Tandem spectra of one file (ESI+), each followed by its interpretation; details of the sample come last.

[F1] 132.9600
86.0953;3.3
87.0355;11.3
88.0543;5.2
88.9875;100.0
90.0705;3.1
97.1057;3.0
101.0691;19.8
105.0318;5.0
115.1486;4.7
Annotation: Likely inorganic or metal-containing ion. A better scan would help confirm this. RT 7 s.

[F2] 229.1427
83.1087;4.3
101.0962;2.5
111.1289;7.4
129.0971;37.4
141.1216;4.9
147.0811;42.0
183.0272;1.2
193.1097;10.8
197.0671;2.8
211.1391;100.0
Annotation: Best ion formula, uncertain: C12H21O4+. Much of the strong signal is not assigned to this ion. RT 8 s.

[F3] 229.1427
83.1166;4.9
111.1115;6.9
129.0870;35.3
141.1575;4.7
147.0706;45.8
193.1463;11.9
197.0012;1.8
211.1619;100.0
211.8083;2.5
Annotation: The ion is C12H21O4+. A better scan would help confirm this. Much of the strong signal is not assigned to this ion. RT 9 s.

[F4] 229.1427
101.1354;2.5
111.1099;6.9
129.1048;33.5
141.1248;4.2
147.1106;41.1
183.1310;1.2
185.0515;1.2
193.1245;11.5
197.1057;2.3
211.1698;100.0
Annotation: Best ion formula, uncertain: C12H21O4+. A better scan would help confirm this. Much of the strong signal is not assigned to this ion. RT 10 s.

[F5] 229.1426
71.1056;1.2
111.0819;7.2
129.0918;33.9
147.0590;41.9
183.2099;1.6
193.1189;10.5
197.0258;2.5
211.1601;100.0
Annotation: The ion is C12H21O4+. A better scan would help confirm this. Much of the strong signal is not assigned to this ion. RT 11 s.

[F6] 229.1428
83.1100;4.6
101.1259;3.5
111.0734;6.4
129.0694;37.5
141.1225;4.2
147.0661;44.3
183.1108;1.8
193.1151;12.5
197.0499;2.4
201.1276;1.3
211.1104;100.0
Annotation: Best ion formula, uncertain: C12H21O4+. A better scan would help confirm this. Much of the strong signal is not assigned to this ion. RT 13 s.

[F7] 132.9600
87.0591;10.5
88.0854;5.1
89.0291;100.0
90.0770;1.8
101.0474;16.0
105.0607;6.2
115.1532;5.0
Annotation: Likely inorganic or metal-containing ion. A better scan would help confirm this. RT 14 s.

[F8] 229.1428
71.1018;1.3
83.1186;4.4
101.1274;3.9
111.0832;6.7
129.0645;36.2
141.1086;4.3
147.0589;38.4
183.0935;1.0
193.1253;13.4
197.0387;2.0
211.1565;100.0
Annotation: Best ion formula, uncertain: C12H21O4+. A better scan would help confirm this. Much of the strong signal is not assigned to this ion. RT 14 s.

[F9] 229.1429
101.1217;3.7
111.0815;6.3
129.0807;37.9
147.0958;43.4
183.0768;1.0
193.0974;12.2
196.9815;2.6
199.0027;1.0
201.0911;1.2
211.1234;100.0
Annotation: Best ion formula, uncertain: C12H21O4+. A better scan would help confirm this. Much of the strong signal is not assigned to this ion. RT 16 s.

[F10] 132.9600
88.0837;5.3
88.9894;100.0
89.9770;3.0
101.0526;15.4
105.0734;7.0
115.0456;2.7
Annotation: Likely inorganic or metal-containing ion. A better scan would help confirm this. RT 16 s.

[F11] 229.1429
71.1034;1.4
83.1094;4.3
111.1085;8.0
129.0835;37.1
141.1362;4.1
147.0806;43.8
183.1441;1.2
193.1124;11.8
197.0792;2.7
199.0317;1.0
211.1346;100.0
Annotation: C12H21O4+; most likely C12H20O4 as [M+H]+. No structure assigned. RT 17 s.
Peaks:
  211.1346 = C12H19O3+ (H2O lost)
  147.0806 = C10H11O+ (C2H10O3 lost)

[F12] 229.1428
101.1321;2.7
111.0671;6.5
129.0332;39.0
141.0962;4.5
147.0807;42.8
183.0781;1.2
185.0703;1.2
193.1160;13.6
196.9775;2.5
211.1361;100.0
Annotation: Best ion formula, uncertain: C12H21O4+. RT 18 s.

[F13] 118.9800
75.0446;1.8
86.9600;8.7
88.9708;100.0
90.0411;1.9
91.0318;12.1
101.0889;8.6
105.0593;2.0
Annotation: Likely inorganic or metal-containing ion. A better scan would help confirm this. RT 18 s.

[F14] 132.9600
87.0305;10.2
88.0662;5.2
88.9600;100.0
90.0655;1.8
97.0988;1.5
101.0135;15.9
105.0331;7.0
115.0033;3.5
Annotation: Likely inorganic or metal-containing ion. A better scan would help confirm this. RT 19 s.

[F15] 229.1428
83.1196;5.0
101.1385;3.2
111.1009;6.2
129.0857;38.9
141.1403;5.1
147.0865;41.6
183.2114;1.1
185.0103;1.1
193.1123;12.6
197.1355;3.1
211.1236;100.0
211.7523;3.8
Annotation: Best ion formula, uncertain: C12H21O4+. A better scan would help confirm this. Much of the strong signal is not assigned to this ion. RT 19 s.

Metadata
Instrument: LTQ Orbitrap Velos (Thermo Scientific)
Preparation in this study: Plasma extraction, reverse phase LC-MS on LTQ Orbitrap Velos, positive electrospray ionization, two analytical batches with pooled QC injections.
Run type: pooled QC
Data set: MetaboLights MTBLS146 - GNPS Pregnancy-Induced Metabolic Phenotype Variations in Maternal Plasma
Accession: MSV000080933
